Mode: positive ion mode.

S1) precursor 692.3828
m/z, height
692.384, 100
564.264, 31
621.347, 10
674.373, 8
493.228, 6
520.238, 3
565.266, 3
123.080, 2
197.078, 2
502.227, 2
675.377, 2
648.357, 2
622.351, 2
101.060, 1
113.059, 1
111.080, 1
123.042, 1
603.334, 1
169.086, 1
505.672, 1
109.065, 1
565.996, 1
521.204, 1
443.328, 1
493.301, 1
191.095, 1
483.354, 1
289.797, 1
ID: Precursor loses H2O to 674.373. Small ions: 123.080 C8H11O+. Formula: undetermined. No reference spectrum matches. tR 379 s.

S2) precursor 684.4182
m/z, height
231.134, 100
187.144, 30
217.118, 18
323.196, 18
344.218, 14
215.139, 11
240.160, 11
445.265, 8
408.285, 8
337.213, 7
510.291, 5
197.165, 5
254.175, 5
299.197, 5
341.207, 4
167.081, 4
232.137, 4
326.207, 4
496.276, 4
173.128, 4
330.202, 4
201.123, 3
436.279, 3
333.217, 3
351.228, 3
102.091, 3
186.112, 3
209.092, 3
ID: Formula: undetermined. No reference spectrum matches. tR 376 s.

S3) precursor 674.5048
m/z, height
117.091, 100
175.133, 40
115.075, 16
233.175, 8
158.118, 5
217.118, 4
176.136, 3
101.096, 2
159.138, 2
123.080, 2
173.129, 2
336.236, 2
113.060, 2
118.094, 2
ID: Tentatively PPG (11), CC(O)COC(C)COC(C)COC(C)COC(C)COC(C)COC(C)COC(C)COC(C)COC(C)COC(C)CO (C33H68O12, [M+NH4]+). Likely class: Organooxygen compounds. Confidence 0.69. tR 382 s.
Ranked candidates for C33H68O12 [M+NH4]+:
- PPG (11), CC(O)COC(C)COC(C)COC(C)COC(C)COC(C)COC(C)COC(C)COC(C)COC(C)COC(C)CO 0.69
- none of these 0.31
Peak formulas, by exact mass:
- 115.075 C6H11O2+
- 117.091 C6H13O2+
- 158.118 C8H16NO2+
- 175.133 C9H19O3+
- 233.175 C12H25O4+

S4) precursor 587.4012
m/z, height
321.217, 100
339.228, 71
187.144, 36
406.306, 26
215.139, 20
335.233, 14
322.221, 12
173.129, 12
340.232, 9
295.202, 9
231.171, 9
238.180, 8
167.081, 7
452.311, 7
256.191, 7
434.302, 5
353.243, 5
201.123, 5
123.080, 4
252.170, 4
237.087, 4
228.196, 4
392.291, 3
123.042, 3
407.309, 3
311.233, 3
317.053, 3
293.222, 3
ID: Likely formula C29H54N4O8 ([M+H]+, ion C29H55N4O8+). Confidence 0.84. tR 382 s.
Peak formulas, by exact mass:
- 123.080 C8H11O+
- 167.081 C8H11N2O2+
- 173.129 C8H17N2O2+
- 187.144 C9H19N2O2+
- 215.139 C10H19N2O3+
- 231.171 C11H23N2O3+
- 238.180 C14H24NO2+
- 256.191 C14H26NO3+
- 295.202 C16H27N2O3+
- 321.217 C18H29N2O3+
- 335.233 C19H31N2O3+
- 339.228 C18H31N2O4+
- 353.243 C19H33N2O4+
- 406.306 C23H40N3O3+
- 452.311 C24H42N3O5+

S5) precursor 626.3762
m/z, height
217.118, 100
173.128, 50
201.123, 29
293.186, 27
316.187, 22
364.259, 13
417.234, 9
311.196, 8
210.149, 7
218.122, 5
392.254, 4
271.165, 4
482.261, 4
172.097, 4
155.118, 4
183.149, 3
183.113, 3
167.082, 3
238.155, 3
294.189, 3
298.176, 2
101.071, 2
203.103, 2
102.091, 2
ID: Likely formula C30H51N5O9 ([M+H]+, ion C30H52N5O9+). Confidence 0.82. tR 388 s.
Peak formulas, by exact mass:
- 173.128 C8H17N2O2+
- 210.149 C12H20NO2+
- 217.118 C9H17N2O4+
- 293.186 C16H25N2O3+
- 311.196 C16H27N2O4+
- 316.187 C14H26N3O5+
- 364.259 C20H34N3O3+
- 392.254 C21H34N3O4+
- 417.234 C18H33N4O7+

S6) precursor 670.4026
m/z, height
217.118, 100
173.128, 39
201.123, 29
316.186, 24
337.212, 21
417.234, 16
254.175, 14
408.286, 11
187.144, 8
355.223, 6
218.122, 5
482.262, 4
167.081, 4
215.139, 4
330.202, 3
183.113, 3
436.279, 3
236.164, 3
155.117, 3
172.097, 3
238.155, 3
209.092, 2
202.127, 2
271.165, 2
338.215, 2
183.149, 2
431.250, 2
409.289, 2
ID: Best ion formula, uncertain: C32H56N5O10+. This scan alone may not settle the call. Confidence 0.73. tR 378 s.
Peak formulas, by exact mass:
- 167.081 C8H11N2O2+
- 173.128 C8H17N2O2+
- 187.144 C9H19N2O2+
- 217.118 C9H17N2O4+
- 254.175 C14H24NO3+
- 316.186 C14H26N3O5+
- 337.212 C18H29N2O4+
- 355.223 C18H31N2O5+
- 408.286 C22H38N3O4+
- 417.234 C18H33N4O7+
- 482.262 C22H36N5O7+

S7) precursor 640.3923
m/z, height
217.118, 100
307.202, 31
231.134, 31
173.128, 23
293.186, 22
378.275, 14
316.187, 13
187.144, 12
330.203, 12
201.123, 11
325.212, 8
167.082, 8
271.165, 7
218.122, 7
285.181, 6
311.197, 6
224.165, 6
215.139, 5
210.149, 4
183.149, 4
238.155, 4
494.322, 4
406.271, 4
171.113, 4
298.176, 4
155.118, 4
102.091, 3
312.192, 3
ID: Small ions: 173.128 C8H17N2O2+, 167.082 C8H11N2O2+. Formula candidates: C31H54N5O9+ 0.10. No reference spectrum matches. tR 385 s.

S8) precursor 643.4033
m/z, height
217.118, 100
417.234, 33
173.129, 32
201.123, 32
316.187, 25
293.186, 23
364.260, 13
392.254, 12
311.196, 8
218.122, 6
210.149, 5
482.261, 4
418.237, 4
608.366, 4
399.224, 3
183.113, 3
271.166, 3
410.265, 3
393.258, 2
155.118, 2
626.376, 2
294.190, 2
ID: Best ion formula, uncertain: C30H55N6O9+. This ion alone may not settle the call. Confidence 0.61. tR 384 s.
Peak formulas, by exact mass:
- 173.129 C8H17N2O2+
- 210.149 C12H20NO2+
- 217.118 C9H17N2O4+
- 293.186 C16H25N2O3+
- 316.187 C14H26N3O5+
- 364.260 C20H34N3O3+
- 392.254 C21H34N3O4+
- 417.234 C18H33N4O7+
- 482.261 C22H36N5O7+
- 608.366 C30H50N5O8+ (loss of H2O + NH3)

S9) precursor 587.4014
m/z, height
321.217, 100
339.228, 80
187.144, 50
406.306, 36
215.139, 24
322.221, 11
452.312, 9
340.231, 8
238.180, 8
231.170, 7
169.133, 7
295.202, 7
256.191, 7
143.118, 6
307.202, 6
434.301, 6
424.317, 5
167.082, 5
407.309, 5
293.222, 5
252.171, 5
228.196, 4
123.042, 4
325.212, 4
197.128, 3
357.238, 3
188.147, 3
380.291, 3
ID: Likely formula C29H54N4O8 ([M+H]+, ion C29H55N4O8+). Confidence 0.85. tR 377 s.
Peak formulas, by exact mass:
- 143.118 C7H15N2O+
- 167.082 C8H11N2O2+
- 169.133 C9H17N2O+
- 187.144 C9H19N2O2+
- 215.139 C10H19N2O3+
- 228.196 C13H26NO2+
- 231.170 C11H23N2O3+
- 238.180 C14H24NO2+
- 252.171 C13H22N3O2+
- 256.191 C14H26NO3+
- 293.222 C17H29N2O2+
- 295.202 C16H27N2O3+
- 307.202 C17H27N2O3+
- 321.217 C18H29N2O3+
- 339.228 C18H31N2O4+
- 406.306 C23H40N3O3+
- 424.317 C23H42N3O4+
- 452.312 C24H42N3O5+

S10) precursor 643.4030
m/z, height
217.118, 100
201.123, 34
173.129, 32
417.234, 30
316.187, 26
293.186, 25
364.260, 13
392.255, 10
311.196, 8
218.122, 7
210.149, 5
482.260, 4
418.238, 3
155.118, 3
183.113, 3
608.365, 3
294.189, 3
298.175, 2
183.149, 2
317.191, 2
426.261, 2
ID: Best ion formula, uncertain: C30H55N6O9+. This ion alone may not settle the call. Confidence 0.74. tR 389 s.
Peak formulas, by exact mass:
- 173.129 C8H17N2O2+
- 210.149 C12H20NO2+
- 217.118 C9H17N2O4+
- 293.186 C16H25N2O3+
- 316.187 C14H26N3O5+
- 364.260 C20H34N3O3+
- 392.255 C21H34N3O4+
- 417.234 C18H33N4O7+
- 482.260 C22H36N5O7+

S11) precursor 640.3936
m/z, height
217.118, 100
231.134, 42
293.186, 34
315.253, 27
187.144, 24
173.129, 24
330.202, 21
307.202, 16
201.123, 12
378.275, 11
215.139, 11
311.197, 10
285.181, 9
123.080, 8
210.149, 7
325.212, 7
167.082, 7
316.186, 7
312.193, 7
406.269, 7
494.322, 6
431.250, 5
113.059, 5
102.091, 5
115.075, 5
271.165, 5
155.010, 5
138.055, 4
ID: Small ions: 173.129 C8H17N2O2+, 167.082 C8H11N2O2+, 123.080 C8H11O+, 102.091 C5H12NO+. Formula: undetermined. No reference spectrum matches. tR 380 s.

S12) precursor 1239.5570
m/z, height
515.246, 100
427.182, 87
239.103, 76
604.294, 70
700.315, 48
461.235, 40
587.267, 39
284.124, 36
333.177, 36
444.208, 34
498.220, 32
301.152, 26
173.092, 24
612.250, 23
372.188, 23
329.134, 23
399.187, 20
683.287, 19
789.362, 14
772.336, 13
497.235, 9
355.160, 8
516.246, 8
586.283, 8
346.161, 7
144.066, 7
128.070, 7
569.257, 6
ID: Small ions: 173.092 C7H13N2O3+, 144.066 C6H10NO3+. Formula: undetermined. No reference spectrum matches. tR 376 s.

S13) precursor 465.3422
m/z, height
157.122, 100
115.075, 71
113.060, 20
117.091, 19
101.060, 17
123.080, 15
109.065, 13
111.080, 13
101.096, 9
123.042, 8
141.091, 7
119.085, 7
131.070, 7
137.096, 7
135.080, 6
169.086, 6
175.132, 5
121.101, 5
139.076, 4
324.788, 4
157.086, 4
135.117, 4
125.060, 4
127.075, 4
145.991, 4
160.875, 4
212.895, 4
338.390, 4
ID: Likely formula C24H48O8 ([M+H]+, ion C24H49O8+). Confidence 0.83. tR 389 s.
Peak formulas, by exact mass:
- 101.060 C5H9O2+
- 101.096 C6H13O+
- 109.065 C7H9O+
- 111.080 C7H11O+
- 113.060 C6H9O2+
- 115.075 C6H11O2+
- 117.091 C6H13O2+
- 119.085 C9H11+
- 121.101 C9H13+
- 123.080 C8H11O+
- 125.060 C7H9O2+
- 131.070 C6H11O3+
- 135.080 C9H11O+
- 135.117 C10H15+
- 137.096 C9H13O+
- 139.076 C8H11O2+
- 141.091 C8H13O2+
- 157.086 C8H13O3+
- 157.122 C9H17O2+
- 169.086 C9H13O3+
- 175.132 C9H19O3+

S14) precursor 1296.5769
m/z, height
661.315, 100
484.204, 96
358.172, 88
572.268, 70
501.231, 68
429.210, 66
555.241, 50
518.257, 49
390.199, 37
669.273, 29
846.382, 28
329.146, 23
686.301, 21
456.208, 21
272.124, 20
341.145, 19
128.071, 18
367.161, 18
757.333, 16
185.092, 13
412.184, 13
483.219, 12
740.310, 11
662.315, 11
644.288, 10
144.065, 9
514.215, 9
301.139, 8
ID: Small ions: 144.065 C6H10NO3+, 128.071 C6H10NO2+. Formula: undetermined. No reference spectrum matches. tR 381 s.

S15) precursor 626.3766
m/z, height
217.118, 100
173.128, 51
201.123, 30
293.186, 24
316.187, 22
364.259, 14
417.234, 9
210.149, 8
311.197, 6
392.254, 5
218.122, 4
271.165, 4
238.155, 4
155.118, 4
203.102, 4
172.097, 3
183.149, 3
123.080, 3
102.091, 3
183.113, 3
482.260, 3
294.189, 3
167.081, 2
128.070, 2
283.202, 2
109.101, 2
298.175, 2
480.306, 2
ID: Likely formula C30H51N5O9 ([M+H]+, ion C30H52N5O9+). Confidence 0.82. tR 383 s.
Peak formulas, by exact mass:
- 173.128 C8H17N2O2+
- 210.149 C12H20NO2+
- 217.118 C9H17N2O4+
- 271.165 C13H23N2O4+
- 293.186 C16H25N2O3+
- 311.197 C16H27N2O4+
- 316.187 C14H26N3O5+
- 364.259 C20H34N3O3+
- 392.254 C21H34N3O4+
- 417.234 C18H33N4O7+

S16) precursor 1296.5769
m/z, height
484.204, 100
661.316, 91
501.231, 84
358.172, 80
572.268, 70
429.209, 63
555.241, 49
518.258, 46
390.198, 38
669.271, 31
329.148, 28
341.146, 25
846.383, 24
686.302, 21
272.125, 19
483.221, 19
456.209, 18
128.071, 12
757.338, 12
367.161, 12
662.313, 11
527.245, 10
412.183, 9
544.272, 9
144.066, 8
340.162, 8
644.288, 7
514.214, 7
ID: Small ions: 144.066 C6H10NO3+, 128.071 C6H10NO2+. Formula: undetermined. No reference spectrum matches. tR 386 s.

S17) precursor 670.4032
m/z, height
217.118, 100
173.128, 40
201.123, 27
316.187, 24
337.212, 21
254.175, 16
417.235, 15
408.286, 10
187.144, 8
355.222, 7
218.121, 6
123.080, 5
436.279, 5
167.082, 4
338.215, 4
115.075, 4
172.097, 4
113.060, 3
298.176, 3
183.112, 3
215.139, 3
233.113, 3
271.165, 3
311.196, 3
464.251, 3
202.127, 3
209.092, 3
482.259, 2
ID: Best ion formula, uncertain: C32H56N5O10+. This scan alone may not settle the call. Confidence 0.70. tR 383 s.
Peak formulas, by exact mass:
- 123.080 C8H11O+
- 167.082 C8H11N2O2+
- 173.128 C8H17N2O2+
- 187.144 C9H19N2O2+
- 217.118 C9H17N2O4+
- 254.175 C14H24NO3+
- 316.187 C14H26N3O5+
- 337.212 C18H29N2O4+
- 355.222 C18H31N2O5+
- 408.286 C22H38N3O4+
- 417.235 C18H33N4O7+
- 436.279 C23H38N3O5+

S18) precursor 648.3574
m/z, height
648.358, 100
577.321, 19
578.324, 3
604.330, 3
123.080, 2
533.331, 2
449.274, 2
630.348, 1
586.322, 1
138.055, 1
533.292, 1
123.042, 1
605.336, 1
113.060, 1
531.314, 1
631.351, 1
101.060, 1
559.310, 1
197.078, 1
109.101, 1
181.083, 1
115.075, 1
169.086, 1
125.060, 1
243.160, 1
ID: Likely formula C30H51N5O9 ([M+Na]+, ion C30H51N5NaO9+). This ion alone may not settle the call. Confidence 0.77. tR 385 s.
Peak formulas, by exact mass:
- 113.060 C6H9O2+
- 123.042 C5H8NaO2+
- 123.080 C8H11O+
- 138.055 C7H8NO2+
- 531.314 C26H44N4NaO6+
- 533.292 C25H42N4NaO7+
- 604.330 C28H47N5NaO8+ (loss of C2H4O)
- 630.348 C30H49N5NaO8+ (loss of H2O)
- 648.358 C30H51N5NaO9+ precursor

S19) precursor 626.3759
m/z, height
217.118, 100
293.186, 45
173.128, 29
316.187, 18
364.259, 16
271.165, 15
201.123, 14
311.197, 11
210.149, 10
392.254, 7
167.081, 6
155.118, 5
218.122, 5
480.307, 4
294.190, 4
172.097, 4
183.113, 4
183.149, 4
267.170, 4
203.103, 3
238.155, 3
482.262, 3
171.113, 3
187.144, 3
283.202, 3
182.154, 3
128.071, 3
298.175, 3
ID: Likely formula C30H51N5O9 ([M+H]+, ion C30H52N5O9+). Confidence 0.82. tR 376 s.
Peak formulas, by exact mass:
- 155.118 C8H15N2O+
- 167.081 C8H11N2O2+
- 173.128 C8H17N2O2+
- 210.149 C12H20NO2+
- 217.118 C9H17N2O4+
- 271.165 C13H23N2O4+
- 293.186 C16H25N2O3+
- 311.197 C16H27N2O4+
- 316.187 C14H26N3O5+
- 364.259 C20H34N3O3+
- 392.254 C21H34N3O4+
- 480.307 C25H42N3O6+

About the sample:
Source: Streptomyces sp.
Mass spectrometer: Q Exactive
Study design: Culture extracts of about 100 Streptomyces strains grown on ISP-2 agar medium were profiled by untargeted LC-MS/MS to expand public MS/MS data on actinomycete natural products. The design is a survey of many strains, with no treatment comparison.
Material: culture extract
Medium: ISP-2 agar
Method: C18 reversed phase, positive mode DDA, Q Exactive
Extract: methanol
Time: 14 days
Study: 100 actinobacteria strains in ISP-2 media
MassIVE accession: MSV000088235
